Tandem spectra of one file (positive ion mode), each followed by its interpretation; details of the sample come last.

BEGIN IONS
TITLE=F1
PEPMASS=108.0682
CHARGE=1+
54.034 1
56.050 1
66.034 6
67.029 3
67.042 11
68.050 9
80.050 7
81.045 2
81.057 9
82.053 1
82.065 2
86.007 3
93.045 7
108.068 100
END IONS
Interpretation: Neutral losses: HCN to 81.057. By mass alone: 93.045 C5H5N2+, 81.045 C4H5N2+, 80.050 C5H6N+, 68.050 C4H6N+, 67.029 C3H3N2+, 66.034 C4H4N+, 56.050 C3H6N+. Formula: undetermined. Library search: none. Elutes at 2.7 min.

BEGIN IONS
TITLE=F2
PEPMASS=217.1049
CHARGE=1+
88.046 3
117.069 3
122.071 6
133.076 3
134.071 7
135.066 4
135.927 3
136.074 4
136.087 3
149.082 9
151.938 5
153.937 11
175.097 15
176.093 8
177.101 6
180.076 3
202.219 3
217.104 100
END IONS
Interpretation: Reads as inorganic or metal-containing ion. This scan alone may not settle the call. Estimated probability 0.78. Elutes at 2.7 min.

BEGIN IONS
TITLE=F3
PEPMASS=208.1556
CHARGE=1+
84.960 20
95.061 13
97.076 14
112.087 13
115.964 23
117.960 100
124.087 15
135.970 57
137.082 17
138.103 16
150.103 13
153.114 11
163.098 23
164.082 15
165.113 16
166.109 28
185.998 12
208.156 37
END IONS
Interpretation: Tentative composition C10H18N5+. This spectrum alone may not be enough to confirm it. Some main peaks are unassigned, so the spectrum may be mixed. Elutes at 2.8 min.

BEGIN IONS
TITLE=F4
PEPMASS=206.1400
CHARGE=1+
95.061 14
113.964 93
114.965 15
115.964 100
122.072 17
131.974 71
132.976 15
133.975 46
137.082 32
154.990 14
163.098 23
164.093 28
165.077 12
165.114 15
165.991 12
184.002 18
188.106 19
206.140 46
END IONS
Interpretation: Tentative composition C10H16N5+. Another ion of the same compound would help confirm this. Some main peaks are unassigned, so the spectrum may be mixed. Elutes at 2.8 min.

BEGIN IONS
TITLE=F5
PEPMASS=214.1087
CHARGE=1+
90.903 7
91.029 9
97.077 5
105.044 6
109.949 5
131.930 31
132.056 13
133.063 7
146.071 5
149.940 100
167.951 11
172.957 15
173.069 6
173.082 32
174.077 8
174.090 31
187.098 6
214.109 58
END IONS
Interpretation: Tentative composition C11H12N5+. This spectrum alone may not be enough to confirm it. Some main peaks are unassigned, so the spectrum may be mixed. Elutes at 2.8 min.

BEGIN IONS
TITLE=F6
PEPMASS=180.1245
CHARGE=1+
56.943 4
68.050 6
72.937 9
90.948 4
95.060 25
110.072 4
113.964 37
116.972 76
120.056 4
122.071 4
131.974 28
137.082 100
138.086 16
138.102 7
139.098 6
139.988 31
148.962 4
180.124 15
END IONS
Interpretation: Composition C8H14N5+; not identified further. Some main peaks are unassigned, so the spectrum may be mixed. Elutes at 2.9 min.

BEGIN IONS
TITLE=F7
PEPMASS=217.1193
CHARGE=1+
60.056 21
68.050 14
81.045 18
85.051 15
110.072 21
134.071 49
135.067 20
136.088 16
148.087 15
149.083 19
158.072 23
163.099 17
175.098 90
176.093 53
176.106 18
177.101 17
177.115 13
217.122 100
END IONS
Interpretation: By mass alone: 148.087 C8H10N3+, 135.067 C6H7N4+, 134.071 C7H8N3+, 81.045 C4H5N2+, 68.050 C4H6N+. Ranked ion formulas (unconfirmed): C10H13N6+ (79% of fragment height). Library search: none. Elutes at 3.0 min.

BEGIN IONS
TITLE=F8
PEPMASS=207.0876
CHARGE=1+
95.060 25 C5H7N2+
112.087 10
115.964 57
122.071 15 C6H8N3+ loss of C3H3NO2
124.087 10 C6H10N3+ loss of C3HNO2
133.975 40
137.082 100 C6H9N4+ loss of C3H2O2
147.066 8 C7H7N4+ loss of C2H4O2
148.087 12 C8H10N3+ loss of CHNO2
161.082 15 C8H9N4+ loss of CH2O2
163.098 9 C8H11N4+ loss of CO2
164.093 20
165.077 20 C7H9N4O+ loss of C2H2O
165.114 19
179.093 46 C8H11N4O+ loss of CO
184.003 8
188.106 11
189.114 8
END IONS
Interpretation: Tentative composition C9H11N4O2+. This spectrum alone may not be enough to confirm it. Estimated probability 0.67. Elutes at 3.0 min.

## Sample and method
MS platform: Q Exactive
Run type: blank
Data set: Cheese culture extracts 20190516
